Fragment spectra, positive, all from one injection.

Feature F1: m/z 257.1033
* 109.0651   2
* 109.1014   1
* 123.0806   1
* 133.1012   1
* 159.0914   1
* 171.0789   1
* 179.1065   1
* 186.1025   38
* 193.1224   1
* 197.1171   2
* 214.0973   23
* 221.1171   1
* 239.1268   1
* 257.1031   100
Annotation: Tentatively Lumiflavin, Cc1cc2nc3c(O)nc(=O)nc-3n(C)c2cc1C or a related isomer (C13H12N4O2, [M+H]+). Estimated probability 0.52. RT = 4.9 min.
Peaks: 257.1031 C13H13N4O2+ precursor; 214.0973 C12H12N3O+; 186.1025 C11H12N3+; 109.0651 C7H9O+
Structure candidates for C13H12N4O2 [M+H]+, most likely first: Lumiflavin, Cc1cc2nc3c(O)nc(=O)nc-3n(C)c2cc1C 0.35; not listed 0.65

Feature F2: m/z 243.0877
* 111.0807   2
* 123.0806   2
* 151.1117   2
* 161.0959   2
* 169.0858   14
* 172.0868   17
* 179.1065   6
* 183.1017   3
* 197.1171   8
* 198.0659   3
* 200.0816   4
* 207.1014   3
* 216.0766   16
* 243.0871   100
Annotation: Likely lumichrome, Cc1cc2nc3[nH]c(=O)[nH]c(=O)c3nc2cc1C or a close isomer (C12H10N4O2, [M+H]+). RT = 5.2 min

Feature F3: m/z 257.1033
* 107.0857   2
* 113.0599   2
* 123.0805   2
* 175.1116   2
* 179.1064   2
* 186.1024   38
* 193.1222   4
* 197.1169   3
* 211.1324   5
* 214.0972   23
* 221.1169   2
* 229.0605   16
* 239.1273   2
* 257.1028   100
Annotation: Tentatively Lumiflavin, Cc1cc2nc3c(O)nc(=O)nc-3n(C)c2cc1C or a related isomer (C13H12N4O2, [M+H]+). Estimated probability 0.52. RT = 5.0 min.
Peaks: 257.1028 C13H13N4O2+ precursor; 214.0972 C12H12N3O+; 186.1024 C11H12N3+; 113.0599 C6H9O2+
Structure candidates for C13H12N4O2 [M+H]+, most likely first: Lumiflavin, Cc1cc2nc3c(O)nc(=O)nc-3n(C)c2cc1C 0.34; not listed 0.66

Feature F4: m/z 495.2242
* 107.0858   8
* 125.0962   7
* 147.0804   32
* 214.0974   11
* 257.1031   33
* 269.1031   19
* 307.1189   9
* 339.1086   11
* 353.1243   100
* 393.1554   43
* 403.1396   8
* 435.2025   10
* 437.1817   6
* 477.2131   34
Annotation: C26H31N4O6+; most likely C26H30N4O6 as [M+H]+. No structure assigned. Class: Pteridines and derivatives. Estimated probability 0.85. RT = 6.1 min.
Peaks: 477.2131 C26H29N4O5+; 437.1817 C23H25N4O5+; 435.2025 C24H27N4O4+; 393.1554 C21H21N4O4+; 353.1243 C18H17N4O4+; 339.1086 C17H15N4O4+; 307.1189 C17H15N4O2+; 214.0974 C12H12N3O+; 147.0804 C10H11O+; 125.0962 C8H13O+; 107.0858 C8H11+

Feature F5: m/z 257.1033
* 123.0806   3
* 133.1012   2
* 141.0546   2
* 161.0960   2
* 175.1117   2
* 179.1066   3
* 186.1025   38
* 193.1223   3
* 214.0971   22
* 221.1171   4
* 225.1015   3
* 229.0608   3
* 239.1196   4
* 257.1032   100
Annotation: Tentatively Lumiflavin, Cc1cc2nc3c(O)nc(=O)nc-3n(C)c2cc1C or a related isomer (C13H12N4O2, [M+H]+). Estimated probability 0.52. RT = 5.2 min.
Peaks: 257.1032 C13H13N4O2+ precursor; 214.0971 C12H12N3O+; 186.1025 C11H12N3+; 161.0960 C11H13O+
Structure candidates for C13H12N4O2 [M+H]+, most likely first: Lumiflavin, Cc1cc2nc3c(O)nc(=O)nc-3n(C)c2cc1C 0.34; not listed 0.66

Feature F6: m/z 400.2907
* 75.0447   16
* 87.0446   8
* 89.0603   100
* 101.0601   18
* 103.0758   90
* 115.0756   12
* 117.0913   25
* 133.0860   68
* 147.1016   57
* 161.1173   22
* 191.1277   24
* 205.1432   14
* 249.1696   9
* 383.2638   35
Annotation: C18H42NO8+; most likely C18H38O8 as [M+NH4]+. No structure assigned. Class: Organooxygen compounds. Estimated probability 0.84. RT = 5.3 min.
Peaks: 383.2638 C18H39O8+; 205.1432 C10H21O4+; 191.1277 C9H19O4+; 161.1173 C8H17O3+; 147.1016 C7H15O3+; 117.0913 C6H13O2+; 115.0756 C6H11O2+; 103.0758 C5H11O2+; 101.0601 C5H9O2+; 89.0603 C4H9O2+; 87.0446 C4H7O2+; 75.0447 C3H7O2+

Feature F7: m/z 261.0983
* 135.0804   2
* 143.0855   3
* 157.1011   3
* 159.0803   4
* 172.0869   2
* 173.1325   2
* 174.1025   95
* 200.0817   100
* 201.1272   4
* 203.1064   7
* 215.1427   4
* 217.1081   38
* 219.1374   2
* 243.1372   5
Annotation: C12H13N4O3+; most likely C12H12N4O3 as [M+H]+. No structure assigned. Estimated probability 0.75. RT = 6.3 min.
Peaks: 217.1081 C11H13N4O+; 200.0817 C11H10N3O+; 174.1025 C10H12N3+

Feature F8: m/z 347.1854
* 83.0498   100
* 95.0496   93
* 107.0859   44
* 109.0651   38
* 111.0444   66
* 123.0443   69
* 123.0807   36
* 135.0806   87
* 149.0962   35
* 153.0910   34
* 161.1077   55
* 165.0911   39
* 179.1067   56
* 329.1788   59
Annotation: By mass alone: 161.1077 C10H13N2+, 123.0443 C7H7O2+, 111.0444 C6H7O2+, 109.0651 C7H9O+, 107.0859 C8H11+, 95.0496 C6H7O+. RT = 5.0 min

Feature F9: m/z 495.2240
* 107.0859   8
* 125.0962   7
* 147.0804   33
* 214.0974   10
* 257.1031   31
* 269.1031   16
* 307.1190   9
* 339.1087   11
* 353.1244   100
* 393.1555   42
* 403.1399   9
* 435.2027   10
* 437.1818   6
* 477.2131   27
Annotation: C26H31N4O6+; most likely C26H30N4O6 as [M+H]+. No structure assigned. Estimated probability 0.85. RT = 5.7 min.
Peaks: 477.2131 C26H29N4O5+; 437.1818 C23H25N4O5+; 435.2027 C24H27N4O4+; 393.1555 C21H21N4O4+; 353.1244 C18H17N4O4+; 339.1087 C17H15N4O4+; 307.1190 C17H15N4O2+; 214.0974 C12H12N3O+; 147.0804 C10H11O+; 125.0962 C8H13O+; 107.0859 C8H11+

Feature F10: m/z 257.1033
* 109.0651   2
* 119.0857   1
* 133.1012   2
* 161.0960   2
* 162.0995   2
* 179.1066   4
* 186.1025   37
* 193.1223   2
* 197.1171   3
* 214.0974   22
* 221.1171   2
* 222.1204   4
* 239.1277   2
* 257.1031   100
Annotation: Tentatively Lumiflavin, Cc1cc2nc3c(O)nc(=O)nc-3n(C)c2cc1C or a related isomer (C13H12N4O2, [M+H]+). Estimated probability 0.52. RT = 5.5 min.
Peaks: 257.1031 C13H13N4O2+ precursor; 214.0974 C12H12N3O+; 186.1025 C11H12N3+; 161.0960 C11H13O+; 109.0651 C7H9O+
Structure candidates for C13H12N4O2 [M+H]+, most likely first: Lumiflavin, Cc1cc2nc3c(O)nc(=O)nc-3n(C)c2cc1C 0.34; not listed 0.66

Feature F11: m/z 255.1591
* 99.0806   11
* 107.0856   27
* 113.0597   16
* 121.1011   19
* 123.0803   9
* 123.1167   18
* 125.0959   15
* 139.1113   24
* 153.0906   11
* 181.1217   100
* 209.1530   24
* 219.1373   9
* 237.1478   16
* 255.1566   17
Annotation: C14H23O4+; most likely C14H22O4 as [M+H]+. No structure assigned. Estimated probability 0.86. RT = 6.3 min.
Peaks: 255.1566 C14H23O4+ precursor; 237.1478 C14H21O3+; 219.1373 C14H19O2+; 209.1530 C13H21O2+; 181.1217 C11H17O2+; 153.0906 C9H13O2+; 139.1113 C9H15O+; 125.0959 C8H13O+; 123.1167 C9H15+; 113.0597 C6H9O2+; 107.0856 C8H11+; 99.0806 C6H11O+

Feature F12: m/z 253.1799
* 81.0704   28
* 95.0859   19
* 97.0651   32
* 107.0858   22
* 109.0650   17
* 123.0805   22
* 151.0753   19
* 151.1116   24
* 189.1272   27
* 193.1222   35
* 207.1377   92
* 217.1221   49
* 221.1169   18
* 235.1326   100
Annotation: C15H25O3+; most likely C15H24O3 as [M+H]+. No structure assigned. Estimated probability 0.79. RT = 6.1 min.
Peaks: 207.1377 C13H19O2+; 193.1222 C12H17O2+; 189.1272 C13H17O+; 151.1116 C10H15O+; 151.0753 C9H11O2+; 109.0650 C7H9O+; 107.0858 C8H11+; 97.0651 C6H9O+; 95.0859 C7H11+; 81.0704 C6H9+

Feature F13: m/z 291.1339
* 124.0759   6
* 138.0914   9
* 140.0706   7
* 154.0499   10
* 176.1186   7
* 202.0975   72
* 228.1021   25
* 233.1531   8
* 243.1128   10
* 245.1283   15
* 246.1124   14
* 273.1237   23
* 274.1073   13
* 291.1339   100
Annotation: Tentative composition C15H19N2O4+. Estimated probability 0.84. RT = 5.3 min.
Peaks: 291.1339 C15H19N2O4+ precursor; 274.1073 C15H16NO4+; 273.1237 C15H17N2O3+; 246.1124 C14H16NO3+; 245.1283 C14H17N2O2+; 243.1128 C14H15N2O2+; 228.1021 C14H14NO2+; 154.0499 C7H8NO3+; 140.0706 C7H10NO2+; 138.0914 C8H12NO+; 124.0759 C7H10NO+

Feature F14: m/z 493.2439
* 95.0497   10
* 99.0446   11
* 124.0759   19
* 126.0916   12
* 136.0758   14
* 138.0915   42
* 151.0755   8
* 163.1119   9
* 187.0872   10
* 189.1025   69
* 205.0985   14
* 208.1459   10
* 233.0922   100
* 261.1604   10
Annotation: By mass alone: 163.1119 C11H15O+, 151.0755 C9H11O2+, 138.0915 C8H12NO+, 136.0758 C8H10NO+, 126.0916 C7H12NO+, 124.0759 C7H10NO+, 99.0446 C5H7O2+, 95.0497 C6H7O+. RT = 5.9 min

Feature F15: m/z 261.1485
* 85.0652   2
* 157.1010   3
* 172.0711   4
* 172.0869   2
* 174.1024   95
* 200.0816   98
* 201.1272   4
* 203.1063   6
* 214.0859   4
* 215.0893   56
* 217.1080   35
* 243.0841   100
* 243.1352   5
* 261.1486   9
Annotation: Tentative composition C16H21O3+. The call may need more than this one scan. RT = 6.1 min

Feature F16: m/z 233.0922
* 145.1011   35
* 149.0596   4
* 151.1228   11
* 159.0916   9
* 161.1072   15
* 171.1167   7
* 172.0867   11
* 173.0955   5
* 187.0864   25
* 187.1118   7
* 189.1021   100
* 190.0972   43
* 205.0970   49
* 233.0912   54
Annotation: C12H13N2O3+; most likely C12H12N2O3 as [M+H]+. No structure assigned. Estimated probability 0.84. RT = 6.2 min.
Peaks: 233.0912 C12H13N2O3+ precursor; 205.0970 C11H13N2O2+; 189.1021 C11H13N2O+; 187.0864 C11H11N2O+; 161.1072 C10H13N2+; 159.0916 C10H11N2+; 149.0596 C9H9O2+
Structure candidates for C12H12N2O3 [M+H]+, most likely first: 4,6,7-trimethyl-3-oxoquinoxaline-2-carboxylic acid, Cc1cc2nc(C(=O)O)c(=O)n(C)c2cc1C 0.14; 2-(6,7-dimethyl-3-oxo-4H-quinoxalin-2-yl)acetic acid, Cc1cc2nc(CC(=O)O)c(=O)[nH]c2cc1C 0.07; not listed 0.79

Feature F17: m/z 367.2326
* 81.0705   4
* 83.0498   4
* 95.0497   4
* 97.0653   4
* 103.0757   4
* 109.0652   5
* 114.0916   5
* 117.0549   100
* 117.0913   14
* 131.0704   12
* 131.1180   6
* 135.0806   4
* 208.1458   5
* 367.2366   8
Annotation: C17H35O8+; most likely C17H34O8 as [M+H]+. No structure assigned. Estimated probability 0.89. RT = 5.9 min.
Peaks: 367.2366 C17H35O8+ precursor; 131.0704 C6H11O3+; 117.0913 C6H13O2+; 117.0549 C5H9O3+; 109.0652 C7H9O+; 103.0757 C5H11O2+; 83.0498 C5H7O+; 81.0705 C6H9+

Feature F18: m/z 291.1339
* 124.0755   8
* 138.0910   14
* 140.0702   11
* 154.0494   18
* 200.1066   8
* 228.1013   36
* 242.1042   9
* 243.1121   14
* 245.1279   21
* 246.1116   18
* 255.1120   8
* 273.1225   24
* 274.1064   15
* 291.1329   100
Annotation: C15H19N2O4+; most likely C15H18N2O4 as [M+H]+. No structure assigned. Estimated probability 0.81. RT = 5.2 min.
Peaks: 291.1329 C15H19N2O4+ precursor; 255.1120 C15H15N2O2+; 245.1279 C14H17N2O2+; 243.1121 C14H15N2O2+; 228.1013 C14H14NO2+; 200.1066 C13H14NO+; 154.0494 C7H8NO3+; 140.0702 C7H10NO2+; 138.0910 C8H12NO+; 124.0755 C7H10NO+

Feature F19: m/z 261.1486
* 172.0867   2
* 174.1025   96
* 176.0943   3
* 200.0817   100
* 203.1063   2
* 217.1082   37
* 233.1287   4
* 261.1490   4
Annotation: The ion is C16H21O3+. This ion alone may not settle the call. RT = 6.0 min

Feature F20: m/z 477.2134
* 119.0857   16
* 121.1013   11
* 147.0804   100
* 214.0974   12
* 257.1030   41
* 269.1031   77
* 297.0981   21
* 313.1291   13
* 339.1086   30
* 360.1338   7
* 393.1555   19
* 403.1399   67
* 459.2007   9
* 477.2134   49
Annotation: C26H29N4O5+; most likely C26H28N4O5 as [M+H]+. No structure assigned. Estimated probability 0.86. RT = 6.4 min.
Peaks: 477.2134 C26H29N4O5+ precursor; 403.1399 C22H19N4O4+; 393.1555 C21H21N4O4+; 360.1338 C21H18N3O3+; 339.1086 C17H15N4O4+; 313.1291 C16H17N4O3+; 297.0981 C15H13N4O3+; 269.1031 C14H13N4O2+; 257.1030 C13H13N4O2+; 214.0974 C12H12N3O+; 147.0804 C10H11O+; 119.0857 C9H11+

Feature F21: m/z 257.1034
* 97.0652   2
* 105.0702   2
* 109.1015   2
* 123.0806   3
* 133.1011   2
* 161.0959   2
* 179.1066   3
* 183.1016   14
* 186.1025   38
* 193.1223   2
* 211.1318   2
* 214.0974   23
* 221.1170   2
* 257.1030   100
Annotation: Tentatively Lumiflavin, Cc1cc2nc3c(O)nc(=O)nc-3n(C)c2cc1C or a related isomer (C13H12N4O2, [M+H]+). Estimated probability 0.50. RT = 5.7 min.
Peaks: 257.1030 C13H13N4O2+ precursor; 214.0974 C12H12N3O+; 186.1025 C11H12N3+; 161.0959 C11H13O+; 105.0702 C8H9+; 97.0652 C6H9O+

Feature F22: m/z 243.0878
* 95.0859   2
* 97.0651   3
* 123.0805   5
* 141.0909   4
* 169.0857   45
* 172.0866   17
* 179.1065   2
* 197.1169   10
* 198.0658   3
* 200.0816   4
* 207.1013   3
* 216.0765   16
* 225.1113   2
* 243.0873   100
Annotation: The ion is C12H11N4O2+. RT = 4.9 min

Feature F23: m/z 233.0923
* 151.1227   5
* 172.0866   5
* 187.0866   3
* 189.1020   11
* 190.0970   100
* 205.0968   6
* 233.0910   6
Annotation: The ion is C12H13N2O3+. A better scan would help confirm this. Some main peaks are unassigned, so the spectrum may be mixed. RT = 6.1 min

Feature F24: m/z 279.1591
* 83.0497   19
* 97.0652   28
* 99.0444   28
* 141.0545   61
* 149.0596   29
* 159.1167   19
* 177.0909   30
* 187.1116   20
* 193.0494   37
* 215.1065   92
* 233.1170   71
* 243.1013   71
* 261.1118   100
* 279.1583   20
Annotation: The ion is C16H23O4+. Estimated probability 1.00. RT = 6.5 min.
Peaks: 279.1583 C16H23O4+ precursor; 233.1170 C14H17O3+; 215.1065 C14H15O2+; 193.0494 C10H9O4+; 187.1116 C13H15O+; 177.0909 C11H13O2+; 159.1167 C12H15+; 149.0596 C9H9O2+; 141.0545 C7H9O3+; 99.0444 C5H7O2+; 97.0652 C6H9O+; 83.0497 C5H7O+

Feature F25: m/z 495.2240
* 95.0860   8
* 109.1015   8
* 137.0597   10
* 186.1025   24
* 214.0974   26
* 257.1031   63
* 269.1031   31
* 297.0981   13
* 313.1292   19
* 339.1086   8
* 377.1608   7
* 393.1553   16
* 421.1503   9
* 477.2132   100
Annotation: C26H31N4O6+; most likely C26H30N4O6 as [M+H]+. No structure assigned. Estimated probability 0.86. RT = 6.4 min.
Peaks: 477.2132 C26H29N4O5+; 421.1503 C22H21N4O5+; 393.1553 C21H21N4O4+; 377.1608 C21H21N4O3+; 339.1086 C17H15N4O4+; 313.1292 C16H17N4O3+; 297.0981 C15H13N4O3+; 214.0974 C12H12N3O+; 186.1025 C11H12N3+; 137.0597 C8H9O2+; 109.1015 C8H13+; 95.0860 C7H11+

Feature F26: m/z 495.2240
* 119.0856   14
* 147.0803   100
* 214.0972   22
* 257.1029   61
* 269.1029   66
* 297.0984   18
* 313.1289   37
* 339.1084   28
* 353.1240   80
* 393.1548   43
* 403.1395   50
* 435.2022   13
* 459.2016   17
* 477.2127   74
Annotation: C26H31N4O6+; most likely C26H30N4O6 as [M+H]+. No structure assigned. Estimated probability 0.85. RT = 6.2 min.
Peaks: 477.2127 C26H29N4O5+; 435.2022 C24H27N4O4+; 353.1240 C18H17N4O4+; 339.1084 C17H15N4O4+; 313.1289 C16H17N4O3+; 297.0984 C15H13N4O3+; 214.0972 C12H12N3O+; 147.0803 C10H11O+; 119.0856 C9H11+

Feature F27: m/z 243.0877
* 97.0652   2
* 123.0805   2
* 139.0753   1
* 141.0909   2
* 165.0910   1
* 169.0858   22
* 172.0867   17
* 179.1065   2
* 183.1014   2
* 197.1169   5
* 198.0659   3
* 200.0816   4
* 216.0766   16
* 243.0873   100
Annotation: The ion is C12H11N4O2+. Estimated probability 1.00. RT = 5.1 min.
Peaks: 243.0873 C12H11N4O2+ precursor; 216.0766 C11H10N3O2+; 200.0816 C11H10N3O+; 198.0659 C11H8N3O+; 172.0867 C10H10N3+

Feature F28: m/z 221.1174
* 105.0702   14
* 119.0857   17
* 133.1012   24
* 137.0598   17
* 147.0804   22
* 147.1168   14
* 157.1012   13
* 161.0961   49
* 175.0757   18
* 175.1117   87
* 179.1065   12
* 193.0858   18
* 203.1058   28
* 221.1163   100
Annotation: C13H17O3+; most likely C13H16O3 as [M+H]+. No structure assigned. Estimated probability 0.74. RT = 5.3 min.
Peaks: 221.1163 C13H17O3+ precursor; 193.0858 C11H13O3+; 179.1065 C11H15O2+; 175.1117 C12H15O+; 175.0757 C11H11O2+; 161.0961 C11H13O+; 157.1012 C12H13+; 147.1168 C11H15+; 147.0804 C10H11O+; 137.0598 C8H9O2+; 119.0857 C9H11+; 105.0702 C8H9+

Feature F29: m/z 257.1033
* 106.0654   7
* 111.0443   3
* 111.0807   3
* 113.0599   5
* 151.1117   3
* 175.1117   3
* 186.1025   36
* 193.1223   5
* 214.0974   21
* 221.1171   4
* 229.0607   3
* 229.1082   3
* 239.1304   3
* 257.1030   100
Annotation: Tentatively Lumiflavin, Cc1cc2nc3c(O)nc(=O)nc-3n(C)c2cc1C or a related isomer (C13H12N4O2, [M+H]+). Estimated probability 0.52. RT = 5.1 min.
Peaks: 257.1030 C13H13N4O2+ precursor; 229.1082 C12H13N4O+; 214.0974 C12H12N3O+; 186.1025 C11H12N3+; 113.0599 C6H9O2+; 111.0443 C6H7O2+; 106.0654 C7H8N+
Structure candidates for C13H12N4O2 [M+H]+, most likely first: Lumiflavin, Cc1cc2nc3c(O)nc(=O)nc-3n(C)c2cc1C 0.33; not listed 0.67

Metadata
Organism listed for the study: Bacillariophyta
Mass spectrometer: Q Exactive
Preparation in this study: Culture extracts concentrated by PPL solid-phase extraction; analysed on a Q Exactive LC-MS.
Extract: PPL solid-phase extraction
Project: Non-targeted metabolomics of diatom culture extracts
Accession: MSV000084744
